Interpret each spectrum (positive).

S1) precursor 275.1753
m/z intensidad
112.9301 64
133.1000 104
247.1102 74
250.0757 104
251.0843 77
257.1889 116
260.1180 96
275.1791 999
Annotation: Ion formula probably C16H23N2O2+. This scan alone may not settle the call. Observed at 513 s.

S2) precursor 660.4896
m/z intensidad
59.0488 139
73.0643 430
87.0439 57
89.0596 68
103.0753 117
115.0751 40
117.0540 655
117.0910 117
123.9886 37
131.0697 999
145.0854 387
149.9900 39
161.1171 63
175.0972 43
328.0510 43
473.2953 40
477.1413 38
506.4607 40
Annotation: Likely formula C32H66O12 ([M+NH4]+, ion C32H70NO12+). Observed at 498 s.
Peak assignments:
- 161.1171: C8H17O3+
- 145.0854: C7H13O3+
- 131.0697: C6H11O3+
- 117.0910: C6H13O2+
- 117.0540: C5H9O3+
- 115.0751: C6H11O2+
- 103.0753: C5H11O2+
- 89.0596: C4H9O2+
- 87.0439: C4H7O2+
- 73.0643: C4H9O+
- 59.0488: C3H7O+

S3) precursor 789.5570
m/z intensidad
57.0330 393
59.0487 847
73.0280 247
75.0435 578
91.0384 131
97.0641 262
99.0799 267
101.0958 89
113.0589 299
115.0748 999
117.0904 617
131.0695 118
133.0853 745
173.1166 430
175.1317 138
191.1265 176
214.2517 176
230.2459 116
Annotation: Ion formula probably C39H81O15+. Observed at 509 s.
Peak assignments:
- 191.1265: C9H19O4+
- 175.1317: C9H19O3+
- 173.1166: C9H17O3+
- 133.0853: C6H13O3+
- 131.0695: C6H11O3+
- 117.0904: C6H13O2+
- 115.0748: C6H11O2+
- 113.0589: C6H9O2+
- 101.0958: C6H13O+
- 99.0799: C6H11O+
- 97.0641: C6H9O+
- 91.0384: C3H7O3+
- 75.0435: C3H7O2+
- 73.0280: C3H5O2+
- 59.0487: C3H7O+
- 57.0330: C3H5O+

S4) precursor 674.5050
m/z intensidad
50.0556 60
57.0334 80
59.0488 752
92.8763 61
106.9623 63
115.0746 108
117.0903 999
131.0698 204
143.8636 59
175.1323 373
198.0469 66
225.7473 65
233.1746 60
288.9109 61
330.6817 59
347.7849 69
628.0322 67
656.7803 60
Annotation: [M+NH4]+ of C33H68O12, probably PPG (11), CC(O)COC(C)COC(C)COC(C)COC(C)COC(C)COC(C)COC(C)COC(C)COC(C)COC(C)CO. Class: Organooxygen compounds. Observed at 521 s.
Candidates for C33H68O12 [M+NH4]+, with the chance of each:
- PPG (11), CC(O)COC(C)COC(C)COC(C)COC(C)COC(C)COC(C)COC(C)COC(C)COC(C)COC(C)CO 0.89
- not listed 0.11
Peak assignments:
- 233.1746: C12H25O4+
- 175.1323: C9H19O3+
- 131.0698: C6H11O3+
- 117.0903: C6H13O2+
- 115.0746: C6H11O2+
- 59.0488: C3H7O+
- 57.0334: C3H5O+

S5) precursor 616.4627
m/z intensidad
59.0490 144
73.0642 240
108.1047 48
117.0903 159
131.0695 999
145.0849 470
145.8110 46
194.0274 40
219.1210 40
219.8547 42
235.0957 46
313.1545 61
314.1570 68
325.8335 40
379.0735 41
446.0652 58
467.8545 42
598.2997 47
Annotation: Tentatively PPG (10), CC(O)COC(C)COC(C)COC(C)COC(C)COC(C)COC(C)COC(C)COC(C)COC(C)CO (C30H62O11, [M+NH4]+). Class: Organooxygen compounds. Observed at 494 s.
Candidates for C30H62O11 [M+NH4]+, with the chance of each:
- PPG (10), CC(O)COC(C)COC(C)COC(C)COC(C)COC(C)COC(C)COC(C)COC(C)COC(C)CO 0.50
- not listed 0.50
Peak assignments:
- 235.0957: C13H15O4+
- 145.0849: C7H13O3+
- 131.0695: C6H11O3+
- 117.0903: C6H13O2+
- 73.0642: C4H9O+
- 59.0490: C3H7O+

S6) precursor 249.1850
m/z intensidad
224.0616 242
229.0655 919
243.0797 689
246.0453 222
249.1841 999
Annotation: The ion is C16H25O2+. This scan alone may not settle the call. Observed at 513 s.

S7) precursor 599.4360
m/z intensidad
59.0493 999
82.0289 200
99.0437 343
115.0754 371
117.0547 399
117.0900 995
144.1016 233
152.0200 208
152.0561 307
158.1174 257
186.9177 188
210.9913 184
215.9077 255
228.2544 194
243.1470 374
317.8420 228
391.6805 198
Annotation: Tentatively PPG (10), CC(O)COC(C)COC(C)COC(C)COC(C)COC(C)COC(C)COC(C)COC(C)COC(C)CO (C30H62O11, [M+H]+). Class: Organooxygen compounds. Observed at 494 s.
Candidates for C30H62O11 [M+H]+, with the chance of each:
- PPG (10), CC(O)COC(C)COC(C)COC(C)COC(C)COC(C)COC(C)COC(C)COC(C)COC(C)CO 0.52
- CC(O)COC(C)COC(C)COC(C)COC(C)COCC(C)OCC(C)OCC(C)OCC(C)OCC(C)O 0.11
- not listed 0.37
Peak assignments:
- 117.0900: C6H13O2+
- 117.0547: C5H9O3+
- 115.0754: C6H11O2+
- 99.0437: C5H7O2+
- 59.0493: C3H7O+

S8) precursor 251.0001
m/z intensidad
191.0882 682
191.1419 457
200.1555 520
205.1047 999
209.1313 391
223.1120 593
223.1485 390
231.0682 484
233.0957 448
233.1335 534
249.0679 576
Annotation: Ion formula probably C6H14Cl2O4P+. This scan alone may not settle the call. Observed at 493 s.

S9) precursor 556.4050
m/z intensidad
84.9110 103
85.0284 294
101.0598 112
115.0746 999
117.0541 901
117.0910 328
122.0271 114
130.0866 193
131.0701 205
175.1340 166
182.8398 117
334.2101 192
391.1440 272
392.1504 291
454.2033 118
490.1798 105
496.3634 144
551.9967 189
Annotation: Likely formula C27H54O10 ([M+NH4]+, ion C27H58NO10+). This scan alone may not settle the call. Observed at 485 s.
Peak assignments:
- 175.1340: C12H17N+•
- 131.0701: C6H11O3+
- 117.0910: C6H13O2+
- 117.0541: C5H9O3+
- 115.0746: C6H11O2+
- 101.0598: C5H9O2+
- 85.0284: C4H5O2+

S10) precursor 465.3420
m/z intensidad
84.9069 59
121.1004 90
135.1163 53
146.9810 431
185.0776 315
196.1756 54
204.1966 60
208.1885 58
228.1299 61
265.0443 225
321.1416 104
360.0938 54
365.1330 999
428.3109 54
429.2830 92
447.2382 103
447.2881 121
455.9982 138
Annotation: Ion formula probably C24H49O8+. This scan alone may not settle the call. Observed at 529 s.

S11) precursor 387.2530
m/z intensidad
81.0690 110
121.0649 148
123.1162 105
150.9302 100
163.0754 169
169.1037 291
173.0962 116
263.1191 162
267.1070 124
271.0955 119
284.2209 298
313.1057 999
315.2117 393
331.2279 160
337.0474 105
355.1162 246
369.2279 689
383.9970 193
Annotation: The ion is C24H35O4+. This scan alone may not settle the call. Observed at 476 s.

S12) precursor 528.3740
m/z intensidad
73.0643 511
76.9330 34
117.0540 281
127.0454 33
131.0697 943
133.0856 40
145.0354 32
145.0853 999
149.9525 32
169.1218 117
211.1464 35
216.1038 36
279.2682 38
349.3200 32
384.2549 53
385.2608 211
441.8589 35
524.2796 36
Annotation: Likely formula C25H50O10 ([M+NH4]+, ion C25H54NO10+). This scan alone may not settle the call. Observed at 504 s.
Peak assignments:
- 169.1218: C10H17O2+
- 145.0853: C7H13O3+
- 133.0856: C6H13O3+
- 131.0697: C6H11O3+
- 117.0540: C5H9O3+
- 73.0643: C4H9O+

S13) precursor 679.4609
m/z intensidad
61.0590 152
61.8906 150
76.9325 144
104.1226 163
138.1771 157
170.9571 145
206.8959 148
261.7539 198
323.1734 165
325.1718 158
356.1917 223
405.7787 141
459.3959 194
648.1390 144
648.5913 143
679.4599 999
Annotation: The ion is C33H68NaO12+. Another ion of the same compound would help confirm this. Much of the strong signal is not assigned to this ion. Observed at 519 s.

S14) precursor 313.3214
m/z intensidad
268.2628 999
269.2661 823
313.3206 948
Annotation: Ion formula probably C19H41N2O+. Observed at 523 s.
Candidates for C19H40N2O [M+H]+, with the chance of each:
- N-[3-(dimethylamino)propyl]tetradecanamide, CCCCCCCCCCCCCC(=O)NCCCN(C)C 0.20
- N-[2-(dimethylamino)ethyl]pentadecanamide, CCCCCCCCCCCCCCC(=O)NCCN(C)C 0.10
- not listed 0.70
Peak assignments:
- 313.3206: C19H41N2O+ (precursor)
- 268.2628: C17H34NO+ (loss of C2H7N)

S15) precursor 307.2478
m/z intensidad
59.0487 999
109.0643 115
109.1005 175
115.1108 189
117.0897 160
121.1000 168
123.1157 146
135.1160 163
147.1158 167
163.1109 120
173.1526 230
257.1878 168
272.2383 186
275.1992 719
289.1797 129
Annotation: Likely formula C16H34O5 ([M+H]+, ion C16H35O5+). Class: Organooxygen compounds. Observed at 491 s.
Candidates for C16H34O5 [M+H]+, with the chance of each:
- CCCCOCC(C)OCC(C)OCC(C)OCC(C)O 0.20
- 3-[3-[3-(3-butoxypropoxy)propoxy]propoxy]propan-1-ol, CCCCOCCCOCCCOCCCOCCCO 0.06
- 2-[2-[2-(2-butoxypropoxy)propoxy]propoxy]propan-1-ol, CCCCOC(C)COC(C)COC(C)COC(C)CO 0.04
- 2-[2-[2-(2-butan-2-yloxypropoxy)propoxy]propoxy]propan-1-ol, CCC(C)OC(C)COC(C)COC(C)COC(C)CO 0.03
- not listed 0.67
Peak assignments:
- 173.1526: C10H21O2+ (loss of C6H14O3)
- 163.1109: C11H15O+ (loss of C5H20O4)
- 147.1158: C11H15+ (loss of C5H20O5)
- 135.1160: C10H15+ (loss of C6H20O5)
- 123.1157: C9H15+ (loss of C7H20O5)
- 121.1000: C9H13+ (loss of C7H22O5)
- 117.0897: C6H13O2+ (loss of C10H22O3)
- 115.1108: C7H15O+ (loss of C9H20O4)
- 109.1005: C8H13+ (loss of C8H22O5)
- 109.0643: C7H9O+ (loss of C9H26O4)
- 59.0487: C3H7O+

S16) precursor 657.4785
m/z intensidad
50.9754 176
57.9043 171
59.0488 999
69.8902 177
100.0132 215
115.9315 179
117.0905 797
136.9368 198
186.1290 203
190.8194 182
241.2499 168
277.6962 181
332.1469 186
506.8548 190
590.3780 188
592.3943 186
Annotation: Ion formula probably C33H69O12+. This scan alone may not settle the call. Observed at 522 s.

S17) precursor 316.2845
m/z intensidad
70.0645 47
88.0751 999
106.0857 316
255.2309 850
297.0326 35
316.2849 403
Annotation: Likely formula C18H37NO3 ([M+H]+, ion C18H38NO3+). Class: Fatty Acyls. Observed at 531 s.
Candidates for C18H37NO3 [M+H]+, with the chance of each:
- N,N-bis(2-hydroxyethyl)tetradecanamide, CCCCCCCCCCCCCC(=O)N(CCO)CCO 0.30
- not listed 0.70
Peak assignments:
- 316.2849: C18H38NO3+ (precursor)
- 255.2309: C16H31O2+ (loss of C2H7NO)
- 106.0857: C4H12NO2+
- 88.0751: C4H10NO+
- 70.0645: C4H8N+

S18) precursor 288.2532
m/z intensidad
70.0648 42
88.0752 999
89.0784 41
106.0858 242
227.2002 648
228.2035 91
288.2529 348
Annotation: [M+H]+ of C16H33NO3; a weak lead is Lauryl diethanolamide, CCCCCCCCCCCC(=O)N(CCO)CCO or something close to it. Class: Fatty Acyls. Observed at 502 s.
Candidates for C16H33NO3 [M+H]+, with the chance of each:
- Lauryl diethanolamide, CCCCCCCCCCCC(=O)N(CCO)CCO 0.61
- 2-(2-hydroxyethylamino)ethyl dodecanoate, CCCCCCCCCCCC(=O)OCCNCCO 0.06
- not listed 0.33
Peak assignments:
- 288.2529: C16H34NO3+ (precursor)
- 227.2002: C14H27O2+ (loss of C2H7NO)
- 106.0858: C4H12NO2+ (loss of C12H22O)
- 88.0752: C4H10NO+
- 70.0648: C4H8N+

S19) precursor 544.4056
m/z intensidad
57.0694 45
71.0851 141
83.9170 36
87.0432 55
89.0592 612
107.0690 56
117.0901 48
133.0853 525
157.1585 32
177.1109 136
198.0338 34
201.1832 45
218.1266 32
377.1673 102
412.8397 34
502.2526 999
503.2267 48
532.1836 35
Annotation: Likely formula C26H54O10 ([M+NH4]+, ion C26H58NO10+). Class: Organooxygen compounds. This scan alone may not settle the call. Observed at 517 s.
Candidates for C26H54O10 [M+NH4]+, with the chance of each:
- CCCCCCCCOCCOCCOCCOCCOCCOCCOCCOCCOCCO 0.28
- not listed 0.72
Peak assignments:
- 201.1832: C12H25O2+
- 177.1109: C8H17O4+
- 133.0853: C6H13O3+
- 117.0901: C6H13O2+
- 107.0690: C4H11O3+
- 89.0592: C4H9O2+
- 87.0432: C4H7O2+
- 71.0851: C5H11+
- 57.0694: C4H9+

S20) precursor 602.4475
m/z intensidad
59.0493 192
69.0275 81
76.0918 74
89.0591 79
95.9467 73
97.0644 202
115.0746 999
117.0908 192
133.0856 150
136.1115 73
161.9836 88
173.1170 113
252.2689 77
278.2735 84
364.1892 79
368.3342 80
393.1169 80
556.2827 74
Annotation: Ion formula probably C29H64NO11+. This scan alone may not settle the call. Observed at 538 s.
Peak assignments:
- 173.1170: C9H17O3+
- 133.0856: C6H13O3+
- 117.0908: C6H13O2+
- 115.0746: C6H11O2+
- 97.0644: C6H9O+
- 89.0591: C4H9O2+
- 59.0493: C3H7O+

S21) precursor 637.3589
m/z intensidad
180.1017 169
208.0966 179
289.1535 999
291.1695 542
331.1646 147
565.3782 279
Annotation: Likely formula C35H48N4O7 ([M+H]+, ion C35H49N4O7+). Class: Tetrapyrroles and derivatives. Observed at 493 s.
Peak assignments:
- 331.1646: C18H23N2O4+
- 291.1695: C16H23N2O3+
- 289.1535: C16H21N2O3+
- 208.0966: C11H14NO3+
- 180.1017: C10H14NO2+

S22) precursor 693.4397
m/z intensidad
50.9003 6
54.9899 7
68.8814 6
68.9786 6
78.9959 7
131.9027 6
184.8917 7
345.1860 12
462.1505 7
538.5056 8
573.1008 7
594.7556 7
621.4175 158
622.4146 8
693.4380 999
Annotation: Likely formula C33H66O13 ([M+Na]+, ion C33H66NaO13+). Another ion of the same compound would help confirm this. Observed at 521 s.
Peak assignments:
- 693.4380: C33H66NaO13+ (precursor)
- 621.4175: C32H61O11+ (loss of CH5NaO2)
- 345.1860: C15H30NaO7+

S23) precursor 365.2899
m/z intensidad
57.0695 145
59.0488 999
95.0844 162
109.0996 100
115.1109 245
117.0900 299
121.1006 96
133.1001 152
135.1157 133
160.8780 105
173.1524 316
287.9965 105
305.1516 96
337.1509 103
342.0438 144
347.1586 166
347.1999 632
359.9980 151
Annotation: Likely formula C19H40O6 ([M+H]+, ion C19H41O6+). Class: Organooxygen compounds. Observed at 524 s.
Candidates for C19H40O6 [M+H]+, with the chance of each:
- 5,8,11,14-tetramethyl-4,7,10,13,16-pentaoxaicosan-2-ol, CCCCOCC(C)OCC(C)OCC(C)OCC(C)OCC(C)O 0.31
- CCCCOC(C)COC(C)COC(C)COC(C)COC(C)CO 0.18
- CC(C)COC(C)COC(C)COC(C)COC(C)COC(C)CO 0.09
- not listed 0.42
Peak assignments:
- 173.1524: C10H21O2+ (loss of C9H20O4)
- 135.1157: C10H15+
- 133.1001: C10H13+
- 121.1006: C9H13+
- 117.0900: C6H13O2+
- 115.1109: C7H15O+
- 95.0844: C7H11+
- 59.0488: C3H7O+
- 57.0695: C4H9+

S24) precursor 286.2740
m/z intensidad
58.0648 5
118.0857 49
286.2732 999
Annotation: Likely formula C17H36NO2 ([M]+, ion C17H36NO2+). Class: Carboxylic acids and derivatives. Observed at 522 s.
Candidates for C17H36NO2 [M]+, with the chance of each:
- (2-dodecoxy-2-oxoethyl)-trimethylazanium, CCCCCCCCCCCCOC(=O)C[N+](C)(C)C 0.29
- dodecyl-(2-methoxy-2-oxoethyl)-dimethylazanium, CCCCCCCCCCCC[N+](C)(C)CC(=O)OC 0.05
- not listed 0.66
Peak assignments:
- 286.2732: C17H36NO2+ (precursor)
- 118.0857: C5H12NO2+ (loss of C12H24)
- 58.0648: C3H8N+

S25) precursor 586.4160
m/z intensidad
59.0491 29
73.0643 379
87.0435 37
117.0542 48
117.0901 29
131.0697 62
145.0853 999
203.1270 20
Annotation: Likely formula C28H56O11 ([M+NH4]+, ion C28H60NO11+). Observed at 525 s.
Peak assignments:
- 145.0853: C7H13O3+
- 131.0697: C6H11O3+
- 117.0542: C5H9O3+
- 73.0643: C4H9O+

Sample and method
Source given for the study: environmental samples
Mass spectrometer: LTQ Orbitrap Elite
Run details: site: Tijuana River; latitude and longitude as deposited: 32.55 N, 117.08 W; setting: river water (Tijuana River); material: seawater or river water; method: LC-MS/MS positive mode, LTQ Orbitrap Elite; extract: PPL solid-phase extraction
Study: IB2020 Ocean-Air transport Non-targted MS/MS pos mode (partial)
